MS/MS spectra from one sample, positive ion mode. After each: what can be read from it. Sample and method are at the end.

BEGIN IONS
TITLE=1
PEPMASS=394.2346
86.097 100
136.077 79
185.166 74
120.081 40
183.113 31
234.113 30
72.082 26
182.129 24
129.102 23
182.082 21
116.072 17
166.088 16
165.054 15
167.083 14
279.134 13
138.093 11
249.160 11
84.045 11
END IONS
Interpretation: Tentatively Leu-Val-Tyr, CC(C)CC(N)C(=O)NC(C(=O)NC(Cc1ccc(O)cc1)C(=O)O)C(C)C or a related isomer (C20H31N3O5, [M+H]+). (p = 0.51). RT = 3.0 min

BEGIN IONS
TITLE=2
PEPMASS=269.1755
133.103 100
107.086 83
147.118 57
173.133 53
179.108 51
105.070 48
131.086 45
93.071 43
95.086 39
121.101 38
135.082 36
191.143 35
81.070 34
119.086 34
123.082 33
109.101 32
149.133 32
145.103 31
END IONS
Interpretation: Fragments with one fitting formula: 147.118 C11H15+, 133.103 C10H13+, 107.086 C8H11+. RT = 3.0 min

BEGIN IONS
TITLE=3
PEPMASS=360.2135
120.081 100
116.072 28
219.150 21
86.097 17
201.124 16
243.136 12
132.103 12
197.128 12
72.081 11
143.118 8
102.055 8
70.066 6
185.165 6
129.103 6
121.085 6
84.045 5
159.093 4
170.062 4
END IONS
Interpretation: Ion C16H30N3O6+, likely [M+H]+ of C16H29N3O6; structure open. A better scan would help confirm this. (p = 0.91). RT = 3.0 min.
Chance of each structure for C16H29N3O6 [M+H]+: Val-Glu-Leu, CC(C)CC(NC(=O)C(CCC(=O)O)NC(=O)C(N)C(C)C)C(=O)O 12% | Val-Glu-Ile, CCC(C)C(NC(=O)C(CCC(=O)O)NC(=O)C(N)C(C)C)C(=O)O 4% | Glu-Val-Leu, CC(C)CC(NC(=O)C(NC(=O)C(N)CCC(=O)O)C(C)C)C(=O)O 4% | none of these 80%

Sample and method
Source: Mus musculus
Instrument: maXis
Preparation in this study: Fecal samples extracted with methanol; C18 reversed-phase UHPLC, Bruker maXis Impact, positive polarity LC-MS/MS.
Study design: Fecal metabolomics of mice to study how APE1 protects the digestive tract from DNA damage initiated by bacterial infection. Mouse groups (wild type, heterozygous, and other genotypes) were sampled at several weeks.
This injection: extract: methanol; material: feces; method: C18 RP-UHPLC, positive mode, maXis Impact
Project: SEED Mouse Fecal
